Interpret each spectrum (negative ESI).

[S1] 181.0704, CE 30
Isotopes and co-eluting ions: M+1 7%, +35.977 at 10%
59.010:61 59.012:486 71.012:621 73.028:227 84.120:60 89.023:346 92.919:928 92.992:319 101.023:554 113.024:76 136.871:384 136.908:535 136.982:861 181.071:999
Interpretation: Composition C6H13O6-; not identified further. Retention 631 s.

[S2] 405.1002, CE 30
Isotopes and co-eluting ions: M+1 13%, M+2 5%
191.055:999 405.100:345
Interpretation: Ion formula probably C14H22NaO12-. Another ion of the same compound would help confirm this. (p = 0.85). Retention 616 s.
Assigned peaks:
405.100 precursor
191.055 C7H11O6-

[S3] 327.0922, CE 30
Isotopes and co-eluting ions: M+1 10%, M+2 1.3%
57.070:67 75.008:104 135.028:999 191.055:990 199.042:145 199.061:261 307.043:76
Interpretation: Low-mass fragments fit 75.008 C2H3O3-, 57.070 C4H9-. Ranked ion formulas (unconfirmed): C12H15N4O7- (93% of fragment height). Retention 596 s.

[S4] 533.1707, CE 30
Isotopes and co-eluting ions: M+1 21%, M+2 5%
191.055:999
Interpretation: Ion formula probably C19H33O17-. This scan alone may not settle the call. (p = 0.75). Retention 589 s.
Assigned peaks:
191.055 C7H11O6-

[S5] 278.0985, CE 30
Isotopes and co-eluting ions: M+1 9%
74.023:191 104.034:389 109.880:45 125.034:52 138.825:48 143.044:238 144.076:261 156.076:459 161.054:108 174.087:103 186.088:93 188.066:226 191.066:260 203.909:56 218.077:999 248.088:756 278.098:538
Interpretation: [M+CH3COO]- of C7H13N3O5; a weak lead is Ser-Asn, NC(=O)CC(NC(=O)C(N)CO)C(=O)O or something close to it. Likely class: Carboxylic acids and derivatives. Another ion of the same compound would help confirm this. (p = 0.58). Retention 585 s.
Assigned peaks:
278.098 precursor
248.088 C8H14N3O6- (CH2O lost)
218.077 C7H12N3O5- (C2H4O2 lost)
191.066 C6H11N2O5- (C3H5NO2 lost)
188.066 C6H10N3O4- (C3H6O3 lost)
186.088 C7H12N3O3- (C2H4O4 lost)
174.087 C6H12N3O3-
161.054 C5H9N2O4-
156.076 C6H10N3O2-
144.076 C5H10N3O2-
143.044 C5H7N2O3-
125.034 C5H5N2O2-
104.034 C3H6NO3-
74.023 C2H4NO2-

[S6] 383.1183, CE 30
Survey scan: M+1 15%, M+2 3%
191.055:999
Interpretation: Ion formula probably C14H23O12-. (p = 0.67). Retention 597 s.
Assigned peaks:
191.055 C7H11O6-

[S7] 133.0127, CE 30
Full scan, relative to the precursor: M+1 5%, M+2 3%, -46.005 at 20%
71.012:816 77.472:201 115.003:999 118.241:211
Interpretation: Composition C4H5O5-; not identified further. (p = 0.92). Retention 640 s.
Assigned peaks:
115.003 C4H3O4- (H2O lost)
71.012 C3H3O2- (CH2O3 lost)

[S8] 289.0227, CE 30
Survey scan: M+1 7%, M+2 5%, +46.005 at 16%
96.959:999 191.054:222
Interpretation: Reads as inorganic or metal-containing ion. (p = 0.65). Retention 604 s.

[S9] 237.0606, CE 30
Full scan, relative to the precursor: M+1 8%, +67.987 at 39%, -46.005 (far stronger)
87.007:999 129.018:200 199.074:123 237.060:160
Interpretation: Ion formula probably C8H13O8-. (p = 0.77). Retention 593 s.
Assigned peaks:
237.060 precursor
129.018 C5H5O4-
87.007 C3H3O3-

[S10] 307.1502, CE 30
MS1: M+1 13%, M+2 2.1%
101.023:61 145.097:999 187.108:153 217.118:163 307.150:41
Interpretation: Likely fructosyl-lysine, NC(CCCCNCC(=O)C(O)C(O)C(O)CO)C(=O)O (C12H24N2O7, [M-H]-). Likely class: Carboxylic acids and derivatives. (p = 0.85). Retention 605 s.
Structure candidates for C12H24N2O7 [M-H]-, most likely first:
fructosyl-lysine, NC(CCCCNCC(=O)C(O)C(O)C(O)CO)C(=O)O: 85%
something else: 15%
Assigned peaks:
307.150 precursor
217.118 C9H17N2O4- (piece *C(O)C(=O)CNCCCCC(N)C(=O)O)
187.108 C8H15N2O3- (piece *C(=O)CNCCCCC(N)C(=O)O)
145.097 C6H13N2O2- (piece *NCCCCC(N)C(=O)O)
101.023 C4H5O3-

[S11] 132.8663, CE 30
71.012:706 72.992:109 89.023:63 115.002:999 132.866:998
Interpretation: Not annotated. The spectrum may be mixed. Retention 619 s.

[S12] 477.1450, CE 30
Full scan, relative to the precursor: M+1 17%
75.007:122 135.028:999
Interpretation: Low-mass fragments fit 75.007 C2H3O3-. Ranked ion formulas (unconfirmed): C17H25N4O12- (91% of fragment height). Retention 590 s.

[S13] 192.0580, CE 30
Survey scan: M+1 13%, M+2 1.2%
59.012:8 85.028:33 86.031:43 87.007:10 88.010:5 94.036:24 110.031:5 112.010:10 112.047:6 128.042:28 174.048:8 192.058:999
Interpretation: Composition C7H11O6-; not identified further. The selected precursor is its M+1 isotope peak. Retention 615 s.

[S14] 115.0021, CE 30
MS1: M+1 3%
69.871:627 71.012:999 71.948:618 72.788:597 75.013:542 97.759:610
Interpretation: Ion formula probably C4H3O4-. Much of the strong signal is not assigned to this ion. Retention 599 s.

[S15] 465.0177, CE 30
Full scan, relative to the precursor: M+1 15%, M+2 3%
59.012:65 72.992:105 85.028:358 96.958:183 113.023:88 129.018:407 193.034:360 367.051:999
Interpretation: Ranked ion formulas (unconfirmed): C12H19O15P2- (93% of fragment height); C13H13N4O13S- (93% of fragment height); C12H17O17S- (93% of fragment height). The first would be C12H20O15P2 as [M-H]-. Assuming C12H19O15P2-: main product ions: 129.018 C5H5O4-, 113.023 C5H5O3-, 85.028 C4H5O2-, 72.992 C2HO3-, 59.012 C2H3O2-. Retention 603 s.

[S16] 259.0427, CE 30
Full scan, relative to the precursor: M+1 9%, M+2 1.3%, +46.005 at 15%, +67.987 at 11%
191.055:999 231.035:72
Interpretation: Tentatively Quinic acid, O=C(O)C1(O)CC(O)C(O)C(O)C1 (C7H12O6, [M-H+HCOONa]-). Another ion of the same compound would help confirm this. (p = 0.62). Retention 616 s.
Assigned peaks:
191.055 C7H11O6- (CHNaO2 lost)

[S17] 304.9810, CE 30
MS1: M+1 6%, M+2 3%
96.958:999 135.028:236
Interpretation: Reads as inorganic or metal-containing ion. (p = 0.65). Retention 604 s.

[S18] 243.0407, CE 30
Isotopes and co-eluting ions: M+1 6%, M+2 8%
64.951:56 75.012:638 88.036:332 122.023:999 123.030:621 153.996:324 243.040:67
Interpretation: Ranked ion formulas (unconfirmed): C9H11N2O4S- (94% of fragment height). Retention 601 s.

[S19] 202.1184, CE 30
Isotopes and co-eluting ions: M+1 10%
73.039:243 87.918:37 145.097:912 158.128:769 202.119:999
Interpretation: Likely GK dipeptide, NCCCCC(NC(=O)CN)C(=O)O or a close isomer (C8H17N3O3, [M-H]-). Likely class: Carboxylic acids and derivatives. (p = 0.72). Retention 593 s.
Structure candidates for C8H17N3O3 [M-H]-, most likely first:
GK dipeptide, NCCCCC(NC(=O)CN)C(=O)O: 72%
N(6)-glycyl-lysine, NCC(=O)NCCCCC(N)C(=O)O: 3%
something else: 25%
Assigned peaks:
202.119 precursor
158.128 C7H16N3O- (CO2 lost)
145.097 C6H13N2O2- (C2H3NO lost)
73.039 C2H5N2O-

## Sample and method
Organism or sample type: Homo sapiens
Instrument: Thermo Q Exactive Plus Orbitrap
Preparation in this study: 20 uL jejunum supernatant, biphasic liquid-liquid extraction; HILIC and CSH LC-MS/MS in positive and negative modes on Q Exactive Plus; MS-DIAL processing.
Time: time point 7
Method: HILIC, negative mode
Material: jejunum lumen supernatant
This injection: factor: Time point 7
Study: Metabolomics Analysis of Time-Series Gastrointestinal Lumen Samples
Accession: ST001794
